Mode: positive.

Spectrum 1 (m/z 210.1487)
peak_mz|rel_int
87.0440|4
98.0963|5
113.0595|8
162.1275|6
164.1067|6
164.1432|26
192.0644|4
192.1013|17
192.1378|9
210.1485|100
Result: Fragments with one fitting formula: 164.1432 C11H18N+, 164.1067 C10H14NO+, 162.1275 C11H16N+, 113.0595 C6H9O2+, 98.0963 C6H12N+, 87.0440 C4H7O2+. No formula scored well. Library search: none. tR 2.6 min.

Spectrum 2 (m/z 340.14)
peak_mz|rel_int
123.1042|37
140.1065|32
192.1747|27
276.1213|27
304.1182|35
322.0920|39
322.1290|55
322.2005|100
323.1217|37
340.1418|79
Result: Fragments with one fitting formula: 140.1065 C8H14NO+. No formula scored well. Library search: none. tR 2.6 min.

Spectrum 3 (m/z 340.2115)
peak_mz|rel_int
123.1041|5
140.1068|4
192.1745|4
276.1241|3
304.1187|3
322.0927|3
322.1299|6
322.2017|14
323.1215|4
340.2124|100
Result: Fragments with one fitting formula: 140.1068 C8H14NO+. No formula scored well. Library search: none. tR 2.6 min.

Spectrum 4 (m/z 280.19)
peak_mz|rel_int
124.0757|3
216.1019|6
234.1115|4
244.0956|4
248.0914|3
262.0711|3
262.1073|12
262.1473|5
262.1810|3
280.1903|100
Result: Fragments with one fitting formula: 124.0757 C7H10NO+. No formula scored well. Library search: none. tR 2.7 min.

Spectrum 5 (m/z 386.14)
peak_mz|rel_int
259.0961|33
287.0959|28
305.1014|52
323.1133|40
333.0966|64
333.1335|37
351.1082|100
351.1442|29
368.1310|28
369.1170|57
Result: No formula scored well. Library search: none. tR 2.7 min.

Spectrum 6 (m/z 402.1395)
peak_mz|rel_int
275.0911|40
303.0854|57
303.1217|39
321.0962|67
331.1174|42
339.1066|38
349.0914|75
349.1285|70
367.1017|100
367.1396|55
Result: No formula scored well. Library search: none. tR 2.7 min.

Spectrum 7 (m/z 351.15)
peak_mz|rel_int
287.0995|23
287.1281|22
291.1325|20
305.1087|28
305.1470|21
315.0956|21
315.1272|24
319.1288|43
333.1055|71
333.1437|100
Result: Likely metal adduct ion. (p = 0.57). tR 2.7 min.

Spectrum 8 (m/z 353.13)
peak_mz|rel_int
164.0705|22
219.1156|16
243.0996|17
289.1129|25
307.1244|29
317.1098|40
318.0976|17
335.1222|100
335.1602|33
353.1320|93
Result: Likely metal adduct ion. (p = 0.63). tR 2.7 min.

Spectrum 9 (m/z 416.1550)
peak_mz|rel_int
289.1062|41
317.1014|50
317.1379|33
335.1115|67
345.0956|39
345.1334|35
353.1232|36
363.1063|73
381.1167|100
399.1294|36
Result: No formula scored well. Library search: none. tR 2.7 min.

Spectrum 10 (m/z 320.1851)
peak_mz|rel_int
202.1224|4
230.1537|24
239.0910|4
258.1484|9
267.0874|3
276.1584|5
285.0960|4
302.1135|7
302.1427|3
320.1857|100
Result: No formula scored well. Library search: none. tR 2.7 min.

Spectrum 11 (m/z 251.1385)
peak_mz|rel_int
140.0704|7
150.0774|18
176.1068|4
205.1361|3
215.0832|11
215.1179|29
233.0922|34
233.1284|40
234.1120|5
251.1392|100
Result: Fragments with one fitting formula: 140.0704 C7H10NO2+. No formula scored well. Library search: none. tR 2.7 min.

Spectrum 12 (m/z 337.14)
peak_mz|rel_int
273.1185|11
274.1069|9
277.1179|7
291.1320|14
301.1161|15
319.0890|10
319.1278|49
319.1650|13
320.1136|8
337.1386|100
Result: No formula scored well. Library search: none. tR 2.7 min.

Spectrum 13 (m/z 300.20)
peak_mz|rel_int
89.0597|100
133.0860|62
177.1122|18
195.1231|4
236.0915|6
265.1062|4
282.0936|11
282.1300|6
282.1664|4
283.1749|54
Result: Fragments with one fitting formula: 89.0597 C4H9O2+. Often a marker: 89.0597 (polyethylene glycol unit); isomers are possible. No formula scored well. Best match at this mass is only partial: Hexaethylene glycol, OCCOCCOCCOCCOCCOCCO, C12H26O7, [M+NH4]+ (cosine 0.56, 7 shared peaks). tR 2.7 min.

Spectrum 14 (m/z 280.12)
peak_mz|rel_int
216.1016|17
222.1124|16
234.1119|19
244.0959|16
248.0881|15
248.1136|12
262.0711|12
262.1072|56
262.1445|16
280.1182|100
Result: Reads as calcium adduct ion (CaC11H23NO3Na+). (p = 0.51). tR 2.8 min.

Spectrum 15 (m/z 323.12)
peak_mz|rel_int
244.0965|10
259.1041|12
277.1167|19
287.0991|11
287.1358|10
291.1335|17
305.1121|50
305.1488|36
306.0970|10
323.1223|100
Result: No formula scored well. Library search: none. tR 2.8 min.
